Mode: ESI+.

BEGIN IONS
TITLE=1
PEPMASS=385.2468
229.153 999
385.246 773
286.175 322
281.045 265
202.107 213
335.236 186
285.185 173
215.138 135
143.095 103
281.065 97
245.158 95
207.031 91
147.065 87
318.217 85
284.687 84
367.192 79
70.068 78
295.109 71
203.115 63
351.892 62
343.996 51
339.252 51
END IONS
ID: Ion C18H33N4O5+, likely [M+H]+ of C18H32N4O5; structure open. A better scan would help confirm this. Confidence 0.79. Retention time: 11.7 min.
Possible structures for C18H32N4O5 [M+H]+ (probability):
CCC(C)C(NC(=O)C1CCCN1C(=O)CNC(=O)C(N)C(C)C)C(=O)O (in silico) 9%
CC(C)CC(NC(=O)C1CCCN1C(=O)CNC(=O)C(N)C(C)C)C(=O)O (in silico) 5%
something else 86%
Peak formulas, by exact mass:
385.246 C18H33N4O5+ precursor
286.175 C13H24N3O4+ (C5H9NO lost)
229.153 C11H21N2O3+ (C7H12N2O2 lost)
215.138 C10H19N2O3+ (C8H14N2O2 lost)
203.115 C7H15N4O3+ (C11H18O2 lost)
202.107 C9H16NO4+ (C9H17N3O lost)

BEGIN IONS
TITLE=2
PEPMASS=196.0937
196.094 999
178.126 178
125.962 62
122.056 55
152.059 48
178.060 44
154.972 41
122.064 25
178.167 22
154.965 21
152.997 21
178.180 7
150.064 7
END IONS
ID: The ion is C8H15NNaO3+. Another ion of the same compound would help confirm this. Retention time: 11.8 min.

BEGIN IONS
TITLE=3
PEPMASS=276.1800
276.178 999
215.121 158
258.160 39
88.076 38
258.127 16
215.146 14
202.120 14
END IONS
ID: Best ion formula, uncertain: C13H26NO5+. A better scan would help confirm this. Retention time: 11.8 min.

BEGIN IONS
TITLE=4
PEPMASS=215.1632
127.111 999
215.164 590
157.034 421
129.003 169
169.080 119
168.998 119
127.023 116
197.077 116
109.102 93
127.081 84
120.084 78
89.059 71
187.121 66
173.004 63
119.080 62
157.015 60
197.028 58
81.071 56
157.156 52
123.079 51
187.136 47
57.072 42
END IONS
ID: The ion is C12H23O3+. A better scan would help confirm this. Retention time: 11.8 min.

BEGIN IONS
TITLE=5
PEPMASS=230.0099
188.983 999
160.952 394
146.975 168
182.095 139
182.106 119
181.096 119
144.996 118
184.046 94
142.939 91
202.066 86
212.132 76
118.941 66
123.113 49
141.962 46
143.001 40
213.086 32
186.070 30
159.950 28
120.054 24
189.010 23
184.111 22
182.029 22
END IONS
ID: Likely inorganic or metal-containing ion. Confidence 0.80. Retention time: 11.8 min.

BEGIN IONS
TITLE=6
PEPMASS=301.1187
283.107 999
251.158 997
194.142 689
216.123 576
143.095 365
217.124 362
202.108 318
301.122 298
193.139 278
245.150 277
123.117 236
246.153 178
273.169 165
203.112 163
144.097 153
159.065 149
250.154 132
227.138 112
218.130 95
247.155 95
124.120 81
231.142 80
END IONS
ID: Best ion formula, uncertain: C16H17N2O4+. A better scan would help confirm this. Retention time: 11.8 min.

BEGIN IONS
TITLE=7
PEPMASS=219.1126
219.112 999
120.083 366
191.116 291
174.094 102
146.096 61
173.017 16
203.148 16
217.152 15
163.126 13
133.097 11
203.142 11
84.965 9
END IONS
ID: The ion is C12H15N2O2+. A better scan would help confirm this. Retention time: 11.8 min.

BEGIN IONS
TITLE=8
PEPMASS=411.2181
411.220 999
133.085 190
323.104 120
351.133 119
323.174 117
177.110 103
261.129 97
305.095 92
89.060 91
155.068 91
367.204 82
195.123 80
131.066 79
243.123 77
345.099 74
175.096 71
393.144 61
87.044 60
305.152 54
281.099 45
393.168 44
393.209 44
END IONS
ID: Best ion formula, uncertain: C18H35O10+. A better scan would help confirm this. Retention time: 11.8 min.

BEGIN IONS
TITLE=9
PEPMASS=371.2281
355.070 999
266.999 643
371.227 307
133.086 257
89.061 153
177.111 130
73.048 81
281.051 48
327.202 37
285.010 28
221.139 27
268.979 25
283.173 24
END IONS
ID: Likely siloxane background ion. Confidence 0.95. Retention time: 11.9 min.

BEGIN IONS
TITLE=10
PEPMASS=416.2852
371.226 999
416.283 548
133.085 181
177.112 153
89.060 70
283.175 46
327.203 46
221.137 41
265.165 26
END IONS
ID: Candidate ion formulas, none certain: C22H42NO4S+ (95% of fragment height). Losses from the precursor: C2H7N to 371.226. Low-mass fragments fit 89.060 C4H9O2+. Retention time: 11.9 min.

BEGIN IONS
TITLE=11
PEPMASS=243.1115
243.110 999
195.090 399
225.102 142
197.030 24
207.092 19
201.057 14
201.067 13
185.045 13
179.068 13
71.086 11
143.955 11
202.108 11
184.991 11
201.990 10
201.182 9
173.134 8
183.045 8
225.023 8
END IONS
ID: Best ion formula, uncertain: C14H15N2O2+. A better scan would help confirm this. Confidence 0.84. Retention time: 11.9 min.
Peak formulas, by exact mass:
243.110 C14H15N2O2+ precursor
225.102 C14H13N2O+ (H2O lost)
207.092 C14H11N2+ (2 H2O lost)
195.090 C13H11N2+ (CH4O2 lost)

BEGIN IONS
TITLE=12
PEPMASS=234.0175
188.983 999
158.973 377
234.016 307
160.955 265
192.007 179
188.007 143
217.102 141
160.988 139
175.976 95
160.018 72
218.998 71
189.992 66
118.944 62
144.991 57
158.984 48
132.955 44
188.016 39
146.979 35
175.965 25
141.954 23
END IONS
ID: Likely inorganic or metal-containing ion. Confidence 0.80. Retention time: 12.0 min.

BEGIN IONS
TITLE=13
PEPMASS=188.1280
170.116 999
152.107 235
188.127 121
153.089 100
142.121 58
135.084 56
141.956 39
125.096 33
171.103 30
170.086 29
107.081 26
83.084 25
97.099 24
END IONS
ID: The ion is C9H18NO3+. A better scan would help confirm this. Retention time: 12.0 min.

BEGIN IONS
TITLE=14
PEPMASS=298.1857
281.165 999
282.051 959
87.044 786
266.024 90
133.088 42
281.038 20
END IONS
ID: The ion is C12H28NO7+. Another ion of the same compound would help confirm this. Much of the strong signal is not assigned to this ion. Retention time: 12.0 min.

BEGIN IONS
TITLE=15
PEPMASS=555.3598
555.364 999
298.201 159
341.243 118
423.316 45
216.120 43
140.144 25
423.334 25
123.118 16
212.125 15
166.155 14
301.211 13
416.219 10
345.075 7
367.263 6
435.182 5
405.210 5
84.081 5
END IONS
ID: Candidate ion formulas, none certain: C27H52N2NaO8+ (82% of fragment height). Losses from the precursor: C5H8O4 to 423.316. Low-mass fragments fit 140.144 C9H18N+, 123.118 C9H15+. Retention time: 12.1 min.

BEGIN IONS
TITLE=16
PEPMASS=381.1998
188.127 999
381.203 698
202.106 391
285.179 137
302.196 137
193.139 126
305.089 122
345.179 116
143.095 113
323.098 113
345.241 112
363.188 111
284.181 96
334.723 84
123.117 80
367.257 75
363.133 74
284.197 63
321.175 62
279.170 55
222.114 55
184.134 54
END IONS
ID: Losses from the precursor: H2O to 363.188, 2 H2O to 345.179. Low-mass fragments fit 123.117 C9H15+. Retention time: 12.1 min.

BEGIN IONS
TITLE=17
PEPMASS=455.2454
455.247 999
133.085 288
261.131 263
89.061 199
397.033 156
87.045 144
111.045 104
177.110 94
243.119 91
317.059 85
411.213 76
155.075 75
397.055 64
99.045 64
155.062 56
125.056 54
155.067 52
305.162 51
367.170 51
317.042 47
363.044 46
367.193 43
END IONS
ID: Best ion formula, uncertain: C20H39O11+. A better scan would help confirm this. Confidence 0.80. Retention time: 12.1 min.
Peak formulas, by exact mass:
455.247 C20H39O11+ precursor
367.193 C16H31O9+ (C4H8O2 lost)
305.162 C14H25O7+ (C6H14O4 lost)
261.131 C12H21O6+ (C8H18O5 lost)
243.119 C19H15+
133.085 C6H13O3+
111.045 C6H7O2+
99.045 C5H7O2+
89.061 C4H9O2+
87.045 C4H7O2+

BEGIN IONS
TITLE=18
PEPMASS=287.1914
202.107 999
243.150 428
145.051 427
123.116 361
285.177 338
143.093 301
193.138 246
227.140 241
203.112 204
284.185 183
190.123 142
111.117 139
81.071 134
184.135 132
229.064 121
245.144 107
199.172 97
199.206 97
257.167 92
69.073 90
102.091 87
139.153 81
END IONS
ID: Losses from the precursor: C3H6 to 245.144. Low-mass fragments fit 111.117 C8H15+, 81.071 C6H9+. Retention time: 12.2 min.

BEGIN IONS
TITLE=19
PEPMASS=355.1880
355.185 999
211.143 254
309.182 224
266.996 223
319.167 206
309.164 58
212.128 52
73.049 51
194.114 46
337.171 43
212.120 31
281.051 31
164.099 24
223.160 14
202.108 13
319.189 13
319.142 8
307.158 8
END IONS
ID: Best ion formula, uncertain: C17H27N2O6+. Confidence 0.69. Retention time: 12.2 min.
Possible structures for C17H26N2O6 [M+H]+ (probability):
CC(C)CC1C(=O)N2CCCC2C2(O)OC(C(=O)O)(C(C)C)C(=O)N12 14%
O=C(O)CC=CCC(=O)NCCCCCNC(=O)CC=CCC(=O)O (in silico) 3%
something else 83%
Peak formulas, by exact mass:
355.185 C17H27N2O6+ precursor
319.167 C17H23N2O4+ (2 H2O lost)
309.182 C16H25N2O4+ (CH2O2 lost)
212.128 C11H18NO3+ (C6H9NO3 lost)
211.143 C11H19N2O2+ (C6H8O4 lost)
202.108 C9H16NO4+ (C8H11NO2 lost)

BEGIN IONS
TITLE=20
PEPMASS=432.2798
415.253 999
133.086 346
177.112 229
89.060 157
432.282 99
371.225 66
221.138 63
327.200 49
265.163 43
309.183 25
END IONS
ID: Likely Nonaethylene glycol, OCCOCCOCCOCCOCCOCCOCCOCCOCCO (C18H38O10, [M+NH4]+). Likely class: Organooxygen compounds. Confidence 0.86. Retention time: 12.2 min.
Possible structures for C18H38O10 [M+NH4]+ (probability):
Nonaethylene glycol, OCCOCCOCCOCCOCCOCCOCCOCCOCCO 86%
something else 14%
Peak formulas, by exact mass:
432.282 C18H42NO10+ precursor
415.253 C18H39O10+ (NH3 lost)
371.225 C16H35O9+ from *OCCOCCOCCOCCOCCOCCOCCOCCO
327.200 C14H31O8+ from *OCCOCCOCCOCCOCCOCCOCCO
221.138 C10H21O5+ from *CCOCCOCCOCCOCCO
177.112 C8H17O4+ from *CCOCCOCCOCCO
133.086 C6H13O3+ from *CCOCCOCCO
89.060 C4H9O2+ from *CCOCCO

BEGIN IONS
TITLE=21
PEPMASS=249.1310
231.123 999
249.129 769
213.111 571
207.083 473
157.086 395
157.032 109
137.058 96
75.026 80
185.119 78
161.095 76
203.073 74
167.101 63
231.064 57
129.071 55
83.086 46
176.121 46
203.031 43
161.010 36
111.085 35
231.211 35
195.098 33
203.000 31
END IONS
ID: Losses from the precursor: 2 H2O to 213.111, C3H6 to 207.083. Retention time: 12.2 min.

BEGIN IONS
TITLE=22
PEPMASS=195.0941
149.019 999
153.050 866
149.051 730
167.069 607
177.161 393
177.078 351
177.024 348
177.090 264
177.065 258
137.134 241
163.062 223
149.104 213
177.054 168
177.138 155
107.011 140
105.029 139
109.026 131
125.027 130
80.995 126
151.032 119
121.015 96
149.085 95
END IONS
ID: Losses from the precursor: C2H6O to 149.051. Retention time: 12.3 min.

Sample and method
Instrument: TripleTOF 5600
Run details: treatment: 5.13 M NaCl; method: TripleTOF 5600+ positive, Phenyl-Hexyl nanoLC; material: culture medium; run type: medium control
Project: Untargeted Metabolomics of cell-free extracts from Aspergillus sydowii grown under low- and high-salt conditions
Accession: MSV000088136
